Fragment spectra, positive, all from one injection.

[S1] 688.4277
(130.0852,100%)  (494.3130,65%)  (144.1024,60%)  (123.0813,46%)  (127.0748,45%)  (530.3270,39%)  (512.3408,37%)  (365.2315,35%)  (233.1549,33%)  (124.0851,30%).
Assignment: Best ion formula, uncertain: C35H62NO12+. (p = 0.80). Retention time: 4.2 min.
Peak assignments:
512.3408: C24H50NO10+ (C11H12O2 lost)
494.3130: C27H44NO7+ (C8H18O5 lost)
365.2315: C21H33O5+
144.1024: C7H14NO2+
130.0852: C6H12NO2+
127.0748: C7H11O2+

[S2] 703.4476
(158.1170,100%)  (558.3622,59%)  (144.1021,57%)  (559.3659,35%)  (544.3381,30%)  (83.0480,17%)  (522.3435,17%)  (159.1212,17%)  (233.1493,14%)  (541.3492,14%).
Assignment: Fragments with one fitting formula: 144.1021 C7H14NO2+. No confident formula. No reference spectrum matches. Retention time: 4.2 min.

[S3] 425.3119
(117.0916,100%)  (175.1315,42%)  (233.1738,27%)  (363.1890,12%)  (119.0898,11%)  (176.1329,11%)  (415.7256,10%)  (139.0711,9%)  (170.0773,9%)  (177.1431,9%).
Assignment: Tentatively PPG (7), CC(O)COC(C)COC(C)COC(C)COC(C)COC(C)COC(C)CO (C21H44O8, [M+H]+). Class: Organooxygen compounds. (p = 0.52). Retention time: 4.3 min.
Peak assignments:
233.1738: C12H25O4+ (C9H20O4 lost)
175.1315: C9H19O3+
117.0916: C6H13O2+
Chance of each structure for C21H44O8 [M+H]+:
52% PPG (7), CC(O)COC(C)COC(C)COC(C)COC(C)COC(C)COC(C)CO
11% CC(O)COCC(C)OCC(C)OCC(C)OCC(C)OCC(C)OCC(C)O
37% something else

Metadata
Sample origin: Homo sapiens
MS platform: maXis
Study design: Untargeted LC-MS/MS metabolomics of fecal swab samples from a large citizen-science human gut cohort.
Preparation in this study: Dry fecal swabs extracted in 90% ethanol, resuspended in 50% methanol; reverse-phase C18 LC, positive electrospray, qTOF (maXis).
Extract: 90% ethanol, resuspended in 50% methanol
Material: feces
Clinical group: unhealthy (not otherwise specified)
Study: AmericanGut3K dataset
Keywords: Fecal
